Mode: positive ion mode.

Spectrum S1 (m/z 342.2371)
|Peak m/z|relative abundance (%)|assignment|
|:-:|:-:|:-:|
|229.154|100|C11H21N2O3+|
|156.079|31||
|174.090|17|C11H12NO+|
|183.149|16|C10H19N2O+|
|70.065|16|C4H8N+|
|125.068|15||
|86.096|14|C5H12N+|
|230.158|12||
|183.090|11|C12H11N2+|
|265.086|11||
|211.140|9||
|192.100|8||
|297.152|8||
|157.087|8|C8H13O3+|
|158.061|8|C10H8NO+|
|182.116|7|C10H16NO2+|
|152.070|7|C8H10NO2+|
|110.072|6|C5H8N3+|
-> Tentatively diprotin A, CCC(C)C(N)C(=O)N1CCCC1C(=O)NC(C(=O)O)C(C)CC or a related isomer (C17H31N3O4, [M+H]+). Confidence 0.69. RT = 211 s.
Ranked candidates for C17H31N3O4 [M+H]+: diprotin A, CCC(C)C(N)C(=O)N1CCCC1C(=O)NC(C(=O)O)C(C)CC: 37%; Ile-Pro-Leu, CCC(C)C(N)C(=O)N1CCCC1C(=O)NC(CC(C)C)C(=O)O: 8%; Leu-Pro-Ile, CCC(C)C(NC(=O)C1CCCN1C(=O)C(N)CC(C)C)C(=O)O: 4%; CCC(C)C(N)C(=O)N1CCCC1C(=O)NC(C(=O)OC)C(C)C (in silico): 3%; other: 48%

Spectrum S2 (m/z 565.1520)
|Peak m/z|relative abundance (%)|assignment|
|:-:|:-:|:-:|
|409.090|100||
|391.079|76||
|379.078|74||
|427.100|71|C22H19O9+|
|511.122|65|C26H23O11+ loss of 3 H2O|
|325.069|45|C18H13O6+|
|529.129|39|C26H25O12+ loss of 2 H2O|
|337.069|38|C19H13O6+|
|481.112|37|C25H21O10+ loss of CH8O4|
|410.093|35||
|349.070|34||
|433.090|34|C24H17O8+|
|493.111|32|C26H21O10+ loss of H8O4|
|499.121|31|C25H23O11+ loss of CH6O3|
|295.060|27|C17H11O5+|
|355.079|26|C19H15O7+|
|403.077|26||
|380.083|22||
-> Ion formula C26H29O14+; adduct and structure open. Likely class: Flavonoids. Confidence 1.00. RT = 213 s

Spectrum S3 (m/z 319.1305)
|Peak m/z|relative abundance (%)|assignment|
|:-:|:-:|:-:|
|173.062|100|C8H13O2S+|
|84.044|42|C4H6NO+|
|132.081|21|C9H10N+|
|174.065|15||
|156.076|14||
|73.011|14|C3H5S+|
|317.147|13||
|192.105|12|C8H18NO2S+|
|215.021|12||
|181.084|12|C5H13N2O5+|
|197.011|12||
|130.047|11||
|189.072|9|C12H13S+|
|300.124|9||
|178.085|9|C10H12NO2+|
|204.099|8||
|144.085|8|C7H14NS+|
|99.025|8||
-> Ion C13H23N2O5S+, likely [M+H]+ of C13H22N2O5S; structure open. This scan alone may not settle the call. Confidence 0.74. RT = 213 s.
Ranked candidates for C13H22N2O5S [M+H]+: C=CCSCC(NC(=O)CCC(N)C(=O)OCC)C(=O)O (in silico): 14%; other: 86%

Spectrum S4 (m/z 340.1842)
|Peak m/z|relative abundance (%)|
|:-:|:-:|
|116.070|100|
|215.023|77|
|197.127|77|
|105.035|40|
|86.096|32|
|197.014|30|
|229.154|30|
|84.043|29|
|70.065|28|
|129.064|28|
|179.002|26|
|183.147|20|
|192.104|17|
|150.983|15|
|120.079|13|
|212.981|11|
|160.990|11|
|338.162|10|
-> By mass alone: 116.070 C5H10NO2+, 86.096 C5H12N+, 70.065 C4H8N+. Possible markers: 86.096 (leucine or isoleucine immonium), 70.065 (proline immonium). RT = 215 s

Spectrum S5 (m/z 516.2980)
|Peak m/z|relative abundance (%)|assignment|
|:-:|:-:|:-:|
|133.083|100||
|111.043|82|C6H7O2+|
|499.272|65|C22H43O12+ loss of NH3|
|155.070|60|C8H11O3+|
|89.060|52|C4H9O2+|
|99.043|47|C5H7O2+|
|514.214|40||
|177.112|36|C8H17O4+|
|195.119|30||
|514.188|28||
|173.077|27||
|513.186|26||
|500.274|26||
|125.059|26|C7H9O2+|
|287.149|24||
|158.092|23||
|134.091|23||
|131.069|21||
-> Ion formula probably C22H46NO12+. This scan alone may not settle the call. Confidence 0.79. RT = 216 s

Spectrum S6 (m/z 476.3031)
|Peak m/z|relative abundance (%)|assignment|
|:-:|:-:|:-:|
|192.101|100|C11H14NO2+|
|120.080|77||
|238.106|67|C12H16NO4+|
|166.085|25|C9H12NO2+|
|133.084|17|C6H13O3+|
|193.103|13||
|89.060|12|C4H9O2+|
|239.108|8||
|177.111|6|C8H17O4+|
|220.095|6|C12H14NO3+|
|121.082|5||
|167.087|4||
|459.275|3||
-> Ion formula probably C20H46NO11+. This scan alone may not settle the call. Confidence 0.71. RT = 217 s

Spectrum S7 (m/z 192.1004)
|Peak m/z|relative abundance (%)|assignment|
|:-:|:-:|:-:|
|120.080|100|C8H10N+ loss of C3H4O2|
|103.053|34|C8H7+ loss of C3H7NO2|
|118.063|13||
|146.057|12||
|130.065|11|C9H8N+ loss of C2H6O2|
|148.073|11||
|93.069|10|C7H9+ loss of C4H5NO2|
|117.058|9||
|147.068|9||
|121.084|8||
|91.056|7||
|133.050|6||
-> Ion formula probably C11H14NO2+. This scan alone may not settle the call. Confidence 0.78. RT = 219 s

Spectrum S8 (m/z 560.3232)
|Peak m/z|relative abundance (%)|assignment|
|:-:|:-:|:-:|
|133.085|100|C6H13O3+|
|89.059|58|C4H9O2+|
|543.296|57|C24H47O13+ loss of NH3|
|155.069|38|C8H11O3+|
|111.043|35|C6H7O2+|
|177.110|29||
|87.044|22|C4H7O2+|
|99.044|19|C5H7O2+|
|287.146|16|C14H23O6+|
|544.302|16||
|125.058|15||
|199.179|15||
|175.095|14|C8H15O4+|
|129.055|13|C6H9O3+|
|173.080|12|C8H13O4+|
|131.070|11|C6H11O3+|
|239.147|11|C10H23O6+|
|174.088|11||
-> Ion C24H50NO13+, likely [M+NH4]+ of C24H46O13; structure open. This scan alone may not settle the call. Confidence 0.87. RT = 222 s

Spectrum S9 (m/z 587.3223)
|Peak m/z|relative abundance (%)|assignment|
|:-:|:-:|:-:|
|133.085|100|C6H13O3+|
|89.059|60|C4H9O2+|
|155.070|42|C8H11O3+|
|87.043|34|C4H7O2+|
|177.111|27|C8H17O4+|
|111.042|20||
|125.059|17|C7H9O2+|
|587.318|16||
|173.079|15|C8H13O4+|
|129.056|15|C6H9O3+|
|99.042|14||
|199.095|13|C10H15O4+|
|585.260|11||
|195.120|11||
|243.122|10|C12H19O5+|
|558.010|10||
|224.089|10||
|287.151|10|C14H23O6+|
-> Ion formula probably C26H51O14+. Confidence 0.73. RT = 227 s

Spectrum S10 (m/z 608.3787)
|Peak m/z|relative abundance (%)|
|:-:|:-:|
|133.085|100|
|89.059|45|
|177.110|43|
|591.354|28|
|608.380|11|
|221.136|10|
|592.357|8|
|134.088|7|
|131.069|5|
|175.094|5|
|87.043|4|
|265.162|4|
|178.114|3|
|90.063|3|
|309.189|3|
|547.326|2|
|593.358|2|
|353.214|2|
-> Mass differences fit NH3 to 591.354. By mass alone: 89.059 C4H9O2+. Possible markers: 89.059 (polyethylene glycol unit). RT = 233 s

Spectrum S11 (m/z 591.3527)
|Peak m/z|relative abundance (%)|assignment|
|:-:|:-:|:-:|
|133.085|100|C6H13O3+|
|89.059|54|C4H9O2+|
|177.111|33|C8H17O4+|
|87.044|7|C4H7O2+|
|224.090|7||
|254.102|6||
|206.080|6||
|127.037|6||
|178.115|6||
|207.064|6|C11H11O4+|
|589.211|5||
|217.134|5||
|327.134|5||
|134.091|4||
|589.277|4||
|274.103|4||
|588.243|4||
|575.183|4||
-> Tentatively HO-PEG13-OH, OCCOCCOCCOCCOCCOCCOCCOCCOCCOCCOCCOCCOCCO or a related isomer (C26H54O14, [M+H]+). Another ion of the same compound would help confirm this. Confidence 0.52. RT = 234 s

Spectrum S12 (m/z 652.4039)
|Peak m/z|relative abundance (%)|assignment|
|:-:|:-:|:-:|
|133.084|100||
|89.059|51||
|177.111|44||
|326.204|34||
|635.378|20|C35H55O10+ loss of NH3|
|229.154|16||
|207.062|9||
|652.411|8|C35H58NO10+ (precursor)|
|221.136|7||
|327.206|7||
|636.385|7||
|217.076|7||
|134.088|7||
|175.096|6|C8H15O4+|
|649.253|6||
|650.283|5||
|265.157|5|C19H21O+|
|650.211|4||
-> Ion formula C35H58NO10+; adduct and structure open. Likely class: Steroids and steroid derivatives. This scan alone may not settle the call. Confidence 0.94. RT = 240 s

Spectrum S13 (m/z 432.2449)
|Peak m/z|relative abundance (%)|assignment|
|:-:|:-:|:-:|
|432.245|100|C23H34N3O5+ (precursor)|
|137.058|84||
|110.070|49|C5H8N3+|
|156.075|45||
|386.240|39|C22H32N3O3+ loss of CH2O2|
|387.241|12||
|138.062|8||
|388.252|6||
|157.078|4||
|95.059|3||
|111.072|3||
|112.084|3||
-> Ion C23H34N3O5+, likely [M+H]+ of C23H33N3O5; structure open. Confidence 0.73. RT = 247 s.
Ranked candidates for C23H33N3O5 [M+H]+: COc1cc(CCCCCCCCCC(=O)NC(Cc2cnc[nH]2)C(=O)O)ccc1O (in silico): 6%; O=C(CCCCCCCCCCc1ccc(O)c(O)c1)NC(Cc1cnc[nH]1)C(=O)O (in silico): 3%; CCCCCC(CC(=O)CCc1ccc(O)c(OC)c1)n1cnc(CC(N)C(=O)O)c1 (in silico): 3%; other: 88%

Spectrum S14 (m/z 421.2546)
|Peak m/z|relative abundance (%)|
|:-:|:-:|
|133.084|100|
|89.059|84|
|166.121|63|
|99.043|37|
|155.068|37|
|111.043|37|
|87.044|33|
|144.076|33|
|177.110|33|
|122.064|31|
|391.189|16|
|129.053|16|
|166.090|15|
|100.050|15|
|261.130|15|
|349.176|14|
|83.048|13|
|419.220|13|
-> By mass alone: 89.059 C4H9O2+, 87.044 C4H7O2+. Possible markers: 89.059 (polyethylene glycol unit). RT = 248 s

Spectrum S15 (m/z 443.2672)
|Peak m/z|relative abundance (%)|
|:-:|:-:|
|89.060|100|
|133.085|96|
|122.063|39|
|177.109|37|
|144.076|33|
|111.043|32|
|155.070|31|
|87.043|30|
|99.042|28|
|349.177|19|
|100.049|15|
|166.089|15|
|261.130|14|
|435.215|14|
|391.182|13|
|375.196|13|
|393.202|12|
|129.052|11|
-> By mass alone: 89.060 C4H9O2+, 87.043 C4H7O2+. Possible markers: 89.060 (polyethylene glycol unit). RT = 252 s

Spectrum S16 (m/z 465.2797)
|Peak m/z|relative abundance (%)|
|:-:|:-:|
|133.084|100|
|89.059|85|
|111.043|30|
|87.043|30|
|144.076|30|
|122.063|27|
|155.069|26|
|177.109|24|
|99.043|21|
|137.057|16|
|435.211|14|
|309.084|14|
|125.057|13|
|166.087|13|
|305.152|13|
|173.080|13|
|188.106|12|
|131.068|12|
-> By mass alone: 89.059 C4H9O2+, 87.043 C4H7O2+. Possible markers: 89.059 (polyethylene glycol unit). RT = 255 s

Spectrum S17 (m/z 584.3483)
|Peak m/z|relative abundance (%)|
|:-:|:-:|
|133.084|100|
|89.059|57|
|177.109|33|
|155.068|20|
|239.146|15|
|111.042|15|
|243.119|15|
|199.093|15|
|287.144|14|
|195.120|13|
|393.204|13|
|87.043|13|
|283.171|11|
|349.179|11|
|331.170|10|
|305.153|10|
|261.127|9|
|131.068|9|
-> Ion formula probably C30H50NO10+. This spectrum alone may not be enough to confirm it. Some main peaks are unassigned, so the spectrum may be mixed. RT = 256 s

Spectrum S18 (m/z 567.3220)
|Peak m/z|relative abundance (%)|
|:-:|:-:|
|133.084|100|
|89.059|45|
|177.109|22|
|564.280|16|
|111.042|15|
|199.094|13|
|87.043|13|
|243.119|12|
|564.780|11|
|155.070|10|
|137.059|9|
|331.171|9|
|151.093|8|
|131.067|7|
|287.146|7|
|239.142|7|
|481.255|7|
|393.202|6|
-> By mass alone: 89.059 C4H9O2+, 87.043 C4H7O2+. Possible markers: 89.059 (polyethylene glycol unit). RT = 257 s

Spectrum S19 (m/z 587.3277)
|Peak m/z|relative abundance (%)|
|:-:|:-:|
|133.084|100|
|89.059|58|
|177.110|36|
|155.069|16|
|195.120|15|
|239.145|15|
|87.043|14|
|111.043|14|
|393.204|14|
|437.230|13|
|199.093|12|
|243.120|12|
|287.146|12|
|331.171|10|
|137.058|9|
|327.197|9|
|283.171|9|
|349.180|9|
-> By mass alone: 89.059 C4H9O2+, 87.043 C4H7O2+. Possible markers: 89.059 (polyethylene glycol unit). RT = 257 s

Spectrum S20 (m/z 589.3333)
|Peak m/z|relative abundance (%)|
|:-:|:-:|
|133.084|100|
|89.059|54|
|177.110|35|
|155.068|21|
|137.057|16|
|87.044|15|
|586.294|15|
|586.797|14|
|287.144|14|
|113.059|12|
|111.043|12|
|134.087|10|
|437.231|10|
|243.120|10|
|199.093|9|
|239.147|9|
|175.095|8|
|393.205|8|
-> By mass alone: 89.059 C4H9O2+, 87.044 C4H7O2+. Possible markers: 89.059 (polyethylene glycol unit). RT = 259 s

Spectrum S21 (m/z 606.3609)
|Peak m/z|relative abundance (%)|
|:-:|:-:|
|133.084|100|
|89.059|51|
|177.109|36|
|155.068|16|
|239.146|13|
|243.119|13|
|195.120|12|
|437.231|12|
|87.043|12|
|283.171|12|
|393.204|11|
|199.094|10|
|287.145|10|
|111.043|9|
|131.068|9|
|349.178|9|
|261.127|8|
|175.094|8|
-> By mass alone: 89.059 C4H9O2+, 87.043 C4H7O2+. Possible markers: 89.059 (polyethylene glycol unit). RT = 259 s

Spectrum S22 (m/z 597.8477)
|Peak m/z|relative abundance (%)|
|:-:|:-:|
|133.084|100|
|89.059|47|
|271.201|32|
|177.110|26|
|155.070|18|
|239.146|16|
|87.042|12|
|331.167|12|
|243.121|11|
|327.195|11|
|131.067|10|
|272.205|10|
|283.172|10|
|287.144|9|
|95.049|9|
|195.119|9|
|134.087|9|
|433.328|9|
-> By mass alone: 89.059 C4H9O2+. Possible markers: 89.059 (polyethylene glycol unit). RT = 260 s

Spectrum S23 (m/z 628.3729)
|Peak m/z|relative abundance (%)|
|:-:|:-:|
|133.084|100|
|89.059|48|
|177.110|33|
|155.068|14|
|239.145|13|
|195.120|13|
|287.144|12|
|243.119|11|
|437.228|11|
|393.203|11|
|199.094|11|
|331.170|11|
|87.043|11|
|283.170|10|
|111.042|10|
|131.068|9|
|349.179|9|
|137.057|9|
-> Ion formula probably C32H54NO11+. Another ion of the same compound would help confirm this. Some main peaks are unassigned, so the spectrum may be mixed. RT = 261 s

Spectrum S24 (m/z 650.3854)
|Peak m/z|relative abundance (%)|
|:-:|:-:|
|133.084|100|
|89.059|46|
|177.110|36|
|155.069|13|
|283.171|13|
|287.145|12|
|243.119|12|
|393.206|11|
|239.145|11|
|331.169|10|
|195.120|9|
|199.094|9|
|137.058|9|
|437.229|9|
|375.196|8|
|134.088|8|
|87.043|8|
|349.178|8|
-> Ion formula probably C35H56NO10+. This scan alone may not settle the call. Some main peaks are unassigned, so the spectrum may be mixed. RT = 262 s

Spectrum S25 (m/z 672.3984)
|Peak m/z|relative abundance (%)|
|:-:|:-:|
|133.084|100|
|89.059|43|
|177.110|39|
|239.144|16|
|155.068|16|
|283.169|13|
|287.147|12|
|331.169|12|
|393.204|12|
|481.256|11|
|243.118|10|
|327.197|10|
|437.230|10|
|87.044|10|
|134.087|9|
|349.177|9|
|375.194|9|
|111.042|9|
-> By mass alone: 89.059 C4H9O2+, 87.044 C4H7O2+. Possible markers: 89.059 (polyethylene glycol unit). RT = 263 s

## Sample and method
Source given for the study: food metagenome
Acquired on: maXis
Study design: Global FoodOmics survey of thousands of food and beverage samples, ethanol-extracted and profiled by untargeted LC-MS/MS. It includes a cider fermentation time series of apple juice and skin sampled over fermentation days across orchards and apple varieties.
Material: food
Extract: ethanol-water
Method: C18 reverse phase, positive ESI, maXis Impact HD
Dataset: GFOP - Food - Plate1-26;28
